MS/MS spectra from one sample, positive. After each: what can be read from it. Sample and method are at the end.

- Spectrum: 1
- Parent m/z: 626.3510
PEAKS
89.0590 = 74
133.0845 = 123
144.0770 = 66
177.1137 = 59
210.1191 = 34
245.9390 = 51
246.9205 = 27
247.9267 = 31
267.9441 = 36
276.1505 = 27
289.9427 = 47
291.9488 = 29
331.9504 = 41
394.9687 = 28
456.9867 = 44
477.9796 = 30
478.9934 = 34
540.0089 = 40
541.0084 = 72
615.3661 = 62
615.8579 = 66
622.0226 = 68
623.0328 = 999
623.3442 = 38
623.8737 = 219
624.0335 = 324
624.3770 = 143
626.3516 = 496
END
Ion formula probably C30H53NNaO11+. Another ion of the same compound would help confirm this. Much of the strong signal is not assigned to this ion. Observed at 218 s.

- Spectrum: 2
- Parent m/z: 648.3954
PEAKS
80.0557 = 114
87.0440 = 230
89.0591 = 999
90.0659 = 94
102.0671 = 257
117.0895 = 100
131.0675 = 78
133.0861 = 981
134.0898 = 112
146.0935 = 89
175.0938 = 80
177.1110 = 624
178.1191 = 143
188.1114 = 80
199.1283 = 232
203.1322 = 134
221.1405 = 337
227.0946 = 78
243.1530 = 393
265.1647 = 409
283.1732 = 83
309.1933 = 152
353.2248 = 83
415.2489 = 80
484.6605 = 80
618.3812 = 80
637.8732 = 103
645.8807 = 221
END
Ion formula probably C32H58NO12+. This scan alone may not settle the call. Observed at 222 s.
Peak formulas, by exact mass: 87.0440 C4H7O2+; 89.0591 C4H9O2+; 133.0861 C6H13O3+; 177.1110 C8H17O4+; 221.1405 C13H19NO2+•; 265.1647 C12H25O6+; 283.1732 C12H27O7+; 309.1933 C17H27NO4+•; 353.2248 C27H29+; 618.3812 C31H56NO11+

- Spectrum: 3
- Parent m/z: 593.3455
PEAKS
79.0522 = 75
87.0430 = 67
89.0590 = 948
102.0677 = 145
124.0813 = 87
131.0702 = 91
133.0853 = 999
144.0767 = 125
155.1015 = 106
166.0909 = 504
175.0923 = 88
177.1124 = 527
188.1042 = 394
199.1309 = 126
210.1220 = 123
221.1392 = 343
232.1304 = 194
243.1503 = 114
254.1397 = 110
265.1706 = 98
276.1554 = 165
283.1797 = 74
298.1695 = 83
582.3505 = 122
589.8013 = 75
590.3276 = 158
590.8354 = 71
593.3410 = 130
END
Low-mass fragments fit 89.0590 C4H9O2+, 87.0430 C4H7O2+. Often a marker: 89.0590 (polyethylene glycol unit); isomers are possible. Observed at 216 s.

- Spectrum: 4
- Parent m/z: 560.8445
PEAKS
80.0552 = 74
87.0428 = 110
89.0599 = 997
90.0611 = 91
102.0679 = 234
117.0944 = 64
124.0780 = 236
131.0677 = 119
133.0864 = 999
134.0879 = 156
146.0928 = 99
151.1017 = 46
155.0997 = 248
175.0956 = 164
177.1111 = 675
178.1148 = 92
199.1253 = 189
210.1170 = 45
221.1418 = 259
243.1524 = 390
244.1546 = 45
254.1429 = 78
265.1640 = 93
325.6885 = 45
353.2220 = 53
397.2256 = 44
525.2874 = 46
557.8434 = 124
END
Low-mass fragments fit 133.0864 C6H13O3+, 89.0599 C4H9O2+. Often a marker: 133.0864 (polyethylene glycol unit), 89.0599 (polyethylene glycol unit); isomers are possible. Observed at 214 s.

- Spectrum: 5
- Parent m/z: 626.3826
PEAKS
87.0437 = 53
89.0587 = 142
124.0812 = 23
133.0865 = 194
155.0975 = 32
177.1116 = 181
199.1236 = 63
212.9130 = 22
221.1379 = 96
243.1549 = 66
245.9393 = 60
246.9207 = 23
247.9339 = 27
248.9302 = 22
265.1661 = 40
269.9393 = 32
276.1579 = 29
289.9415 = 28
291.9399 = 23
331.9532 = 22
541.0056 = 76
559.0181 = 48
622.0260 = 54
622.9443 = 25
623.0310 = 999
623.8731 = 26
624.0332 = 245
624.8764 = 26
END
Low-mass fragments fit 133.0865 C6H13O3+, 89.0587 C4H9O2+, 87.0437 C4H7O2+. Often a marker: 133.0865 (polyethylene glycol unit); isomers are possible. Observed at 220 s.

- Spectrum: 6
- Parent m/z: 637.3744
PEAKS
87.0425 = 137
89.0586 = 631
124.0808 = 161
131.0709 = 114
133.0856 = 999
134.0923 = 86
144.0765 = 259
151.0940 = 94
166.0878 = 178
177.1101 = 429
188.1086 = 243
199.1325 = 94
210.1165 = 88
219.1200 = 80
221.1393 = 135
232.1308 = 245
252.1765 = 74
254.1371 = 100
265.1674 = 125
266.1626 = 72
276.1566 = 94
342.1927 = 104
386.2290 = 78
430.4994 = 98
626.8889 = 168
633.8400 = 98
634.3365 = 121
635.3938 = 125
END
Low-mass fragments fit 131.0709 C6H11O3+, 89.0586 C4H9O2+. Often a marker: 89.0586 (polyethylene glycol unit); isomers are possible. Observed at 219 s.

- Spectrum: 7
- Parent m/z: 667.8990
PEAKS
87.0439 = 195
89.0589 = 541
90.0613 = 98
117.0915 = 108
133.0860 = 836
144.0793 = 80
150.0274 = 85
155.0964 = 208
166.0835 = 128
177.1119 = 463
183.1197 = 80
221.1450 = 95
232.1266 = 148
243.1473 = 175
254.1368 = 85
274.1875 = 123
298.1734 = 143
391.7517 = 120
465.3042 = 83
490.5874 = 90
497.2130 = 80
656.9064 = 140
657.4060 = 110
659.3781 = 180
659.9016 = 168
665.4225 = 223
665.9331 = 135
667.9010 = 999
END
Low-mass fragments fit 133.0860 C6H13O3+, 117.0915 C6H13O2+, 89.0589 C4H9O2+, 87.0439 C4H7O2+. Often a marker: 133.0860 (polyethylene glycol unit), 89.0589 (polyethylene glycol unit); isomers are possible. Observed at 222 s.

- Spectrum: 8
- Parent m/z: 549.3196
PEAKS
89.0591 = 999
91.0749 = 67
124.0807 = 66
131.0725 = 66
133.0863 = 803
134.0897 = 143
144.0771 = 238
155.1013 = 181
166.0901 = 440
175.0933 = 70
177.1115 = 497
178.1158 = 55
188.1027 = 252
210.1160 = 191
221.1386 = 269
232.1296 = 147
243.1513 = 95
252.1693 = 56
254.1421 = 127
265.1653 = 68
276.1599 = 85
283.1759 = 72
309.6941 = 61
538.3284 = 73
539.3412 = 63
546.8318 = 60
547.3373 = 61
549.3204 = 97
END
Low-mass fragments fit 133.0863 C6H13O3+, 91.0749 C4H11O2+, 89.0591 C4H9O2+. Often a marker: 133.0863 (polyethylene glycol unit), 89.0591 (polyethylene glycol unit); isomers are possible. Observed at 212 s.

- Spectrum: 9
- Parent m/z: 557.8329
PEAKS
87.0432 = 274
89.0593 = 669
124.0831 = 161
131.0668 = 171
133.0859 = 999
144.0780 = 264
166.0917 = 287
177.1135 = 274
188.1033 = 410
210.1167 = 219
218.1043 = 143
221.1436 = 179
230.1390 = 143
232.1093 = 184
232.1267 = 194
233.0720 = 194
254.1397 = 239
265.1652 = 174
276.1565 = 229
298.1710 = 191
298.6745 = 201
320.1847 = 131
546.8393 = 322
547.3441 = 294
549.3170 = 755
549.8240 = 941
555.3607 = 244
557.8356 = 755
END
Low-mass fragments fit 133.0859 C6H13O3+, 89.0593 C4H9O2+, 87.0432 C4H7O2+. Often a marker: 133.0859 (polyethylene glycol unit), 89.0593 (polyethylene glycol unit); isomers are possible. Observed at 212 s.

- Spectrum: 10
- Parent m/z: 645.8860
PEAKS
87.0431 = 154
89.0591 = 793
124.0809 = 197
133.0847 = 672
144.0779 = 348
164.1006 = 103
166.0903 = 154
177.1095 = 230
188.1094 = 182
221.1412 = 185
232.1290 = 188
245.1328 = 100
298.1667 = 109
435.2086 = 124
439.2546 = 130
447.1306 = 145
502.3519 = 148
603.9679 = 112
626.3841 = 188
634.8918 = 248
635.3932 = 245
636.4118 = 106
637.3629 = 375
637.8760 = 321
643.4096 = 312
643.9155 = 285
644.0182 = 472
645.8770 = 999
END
Low-mass fragments fit 89.0591 C4H9O2+, 87.0431 C4H7O2+. Often a marker: 89.0591 (polyethylene glycol unit); isomers are possible. Observed at 219 s.

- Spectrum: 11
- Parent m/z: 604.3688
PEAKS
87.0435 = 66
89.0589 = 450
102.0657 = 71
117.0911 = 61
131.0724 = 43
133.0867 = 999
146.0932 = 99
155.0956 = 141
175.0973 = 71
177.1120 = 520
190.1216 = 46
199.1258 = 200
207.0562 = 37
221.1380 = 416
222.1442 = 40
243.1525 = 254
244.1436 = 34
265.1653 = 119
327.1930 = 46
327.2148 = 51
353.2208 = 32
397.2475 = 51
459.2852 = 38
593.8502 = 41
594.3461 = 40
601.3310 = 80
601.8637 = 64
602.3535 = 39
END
Ion formula probably C30H54NO11+. This scan alone may not settle the call. Observed at 218 s.
Peak formulas, by exact mass: 87.0435 C4H7O2+; 89.0589 C4H9O2+; 117.0911 C6H13O2+; 133.0867 C6H13O3+; 177.1120 C8H17O4+; 190.1216 C12H16NO+; 221.1380 C10H21O5+; 265.1653 C12H25O6+; 327.1930 C21H27O3+; 327.2148 C18H31O5+

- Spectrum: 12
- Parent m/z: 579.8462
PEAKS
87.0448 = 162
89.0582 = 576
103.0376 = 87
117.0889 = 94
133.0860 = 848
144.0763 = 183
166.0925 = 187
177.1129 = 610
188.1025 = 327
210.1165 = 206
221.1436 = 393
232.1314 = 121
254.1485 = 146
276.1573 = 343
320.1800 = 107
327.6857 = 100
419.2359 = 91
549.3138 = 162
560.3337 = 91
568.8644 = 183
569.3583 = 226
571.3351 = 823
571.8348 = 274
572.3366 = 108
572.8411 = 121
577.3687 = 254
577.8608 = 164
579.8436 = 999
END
Low-mass fragments fit 133.0860 C6H13O3+, 87.0448 C4H7O2+. Often a marker: 133.0860 (polyethylene glycol unit); isomers are possible. Observed at 215 s.

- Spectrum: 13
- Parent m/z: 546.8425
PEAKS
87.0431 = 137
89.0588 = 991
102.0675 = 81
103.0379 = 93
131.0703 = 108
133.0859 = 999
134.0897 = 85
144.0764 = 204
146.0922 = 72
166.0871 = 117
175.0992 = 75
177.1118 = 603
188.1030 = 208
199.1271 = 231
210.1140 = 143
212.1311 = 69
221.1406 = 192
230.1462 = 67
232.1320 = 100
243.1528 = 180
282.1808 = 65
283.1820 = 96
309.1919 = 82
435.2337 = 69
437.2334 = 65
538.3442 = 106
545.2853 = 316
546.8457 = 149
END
Low-mass fragments fit 133.0859 C6H13O3+, 131.0703 C6H11O3+, 103.0379 C4H7O3+, 89.0588 C4H9O2+, 87.0431 C4H7O2+. Often a marker: 133.0859 (polyethylene glycol unit), 89.0588 (polyethylene glycol unit); isomers are possible. Observed at 212 s.

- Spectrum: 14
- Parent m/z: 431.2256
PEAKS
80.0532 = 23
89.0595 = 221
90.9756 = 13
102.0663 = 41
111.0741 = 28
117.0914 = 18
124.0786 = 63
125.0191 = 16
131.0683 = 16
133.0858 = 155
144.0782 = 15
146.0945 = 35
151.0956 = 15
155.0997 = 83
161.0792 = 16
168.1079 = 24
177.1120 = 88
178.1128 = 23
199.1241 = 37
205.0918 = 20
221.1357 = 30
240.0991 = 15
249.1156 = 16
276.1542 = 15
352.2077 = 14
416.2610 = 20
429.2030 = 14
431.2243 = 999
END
Ion C19H36NaO9+, likely [M+Na]+ of C19H36O9; structure open. Another ion of the same compound would help confirm this. Observed at 221 s.
Peak formulas, by exact mass: 89.0595 C4H9O2+; 117.0914 C6H13O2+; 133.0858 C6H13O3+; 151.0956 C6H15O4+; 177.1120 C8H17O4+; 431.2243 C19H36NaO9+ (precursor)

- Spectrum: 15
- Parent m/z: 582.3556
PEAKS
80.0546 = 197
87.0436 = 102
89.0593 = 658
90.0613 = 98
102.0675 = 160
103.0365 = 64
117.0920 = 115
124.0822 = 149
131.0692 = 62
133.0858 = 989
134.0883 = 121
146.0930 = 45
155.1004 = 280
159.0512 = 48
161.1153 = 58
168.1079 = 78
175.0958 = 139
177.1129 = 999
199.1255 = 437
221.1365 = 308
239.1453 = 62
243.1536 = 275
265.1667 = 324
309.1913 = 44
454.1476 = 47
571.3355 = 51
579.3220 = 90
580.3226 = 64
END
Low-mass fragments fit 89.0593 C4H9O2+, 87.0436 C4H7O2+. Often a marker: 89.0593 (polyethylene glycol unit); isomers are possible. Observed at 216 s.

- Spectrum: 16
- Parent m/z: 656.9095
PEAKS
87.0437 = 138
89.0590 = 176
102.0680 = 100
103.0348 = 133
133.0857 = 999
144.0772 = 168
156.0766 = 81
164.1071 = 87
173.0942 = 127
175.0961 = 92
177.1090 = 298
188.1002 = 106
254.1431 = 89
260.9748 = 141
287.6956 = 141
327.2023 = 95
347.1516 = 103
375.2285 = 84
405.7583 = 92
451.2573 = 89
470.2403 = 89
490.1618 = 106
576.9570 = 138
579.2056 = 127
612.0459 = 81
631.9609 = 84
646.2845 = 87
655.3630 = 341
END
Low-mass fragments fit 164.1071 C10H14NO+, 89.0590 C4H9O2+, 87.0437 C4H7O2+. Often a marker: 89.0590 (polyethylene glycol unit); isomers are possible. Observed at 222 s.

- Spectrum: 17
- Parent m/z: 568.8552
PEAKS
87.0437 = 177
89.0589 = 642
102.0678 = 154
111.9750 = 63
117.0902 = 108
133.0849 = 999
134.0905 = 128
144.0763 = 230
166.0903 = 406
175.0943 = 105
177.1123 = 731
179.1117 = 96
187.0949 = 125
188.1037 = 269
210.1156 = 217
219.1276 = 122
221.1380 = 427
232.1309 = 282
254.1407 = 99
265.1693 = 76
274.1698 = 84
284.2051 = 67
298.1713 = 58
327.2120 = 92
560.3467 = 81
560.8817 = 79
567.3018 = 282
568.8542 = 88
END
Low-mass fragments fit 89.0589 C4H9O2+, 87.0437 C4H7O2+. Often a marker: 89.0589 (polyethylene glycol unit); isomers are possible. Observed at 214 s.

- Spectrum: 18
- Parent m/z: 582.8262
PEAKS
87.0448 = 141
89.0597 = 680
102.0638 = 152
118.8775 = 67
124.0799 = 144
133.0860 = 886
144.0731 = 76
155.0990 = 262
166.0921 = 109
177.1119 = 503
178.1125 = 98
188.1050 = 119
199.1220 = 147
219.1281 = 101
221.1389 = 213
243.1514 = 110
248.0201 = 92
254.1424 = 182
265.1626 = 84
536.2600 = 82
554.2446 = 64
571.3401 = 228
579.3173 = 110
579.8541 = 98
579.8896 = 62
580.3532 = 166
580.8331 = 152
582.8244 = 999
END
Low-mass fragments fit 133.0860 C6H13O3+, 89.0597 C4H9O2+, 87.0448 C4H7O2+. Often a marker: 133.0860 (polyethylene glycol unit), 89.0597 (polyethylene glycol unit); isomers are possible. Observed at 215 s.

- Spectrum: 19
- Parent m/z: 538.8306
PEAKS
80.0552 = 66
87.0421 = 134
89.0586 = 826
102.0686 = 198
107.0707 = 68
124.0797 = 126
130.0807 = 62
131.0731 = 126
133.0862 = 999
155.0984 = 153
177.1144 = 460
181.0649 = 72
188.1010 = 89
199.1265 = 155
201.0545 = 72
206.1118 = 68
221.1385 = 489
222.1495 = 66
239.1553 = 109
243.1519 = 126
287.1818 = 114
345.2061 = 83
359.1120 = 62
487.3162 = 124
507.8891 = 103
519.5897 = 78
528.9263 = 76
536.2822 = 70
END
Low-mass fragments fit 133.0862 C6H13O3+, 107.0707 C4H11O3+, 89.0586 C4H9O2+. Often a marker: 133.0862 (polyethylene glycol unit), 89.0586 (polyethylene glycol unit); isomers are possible. Observed at 213 s.

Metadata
Species: Homo sapiens
Mass spectrometer: maXis
Study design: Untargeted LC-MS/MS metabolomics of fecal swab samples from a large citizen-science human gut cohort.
Material: feces
Clinical group: healthy
Extract: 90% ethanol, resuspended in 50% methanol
Dataset: AmericanGut3K dataset
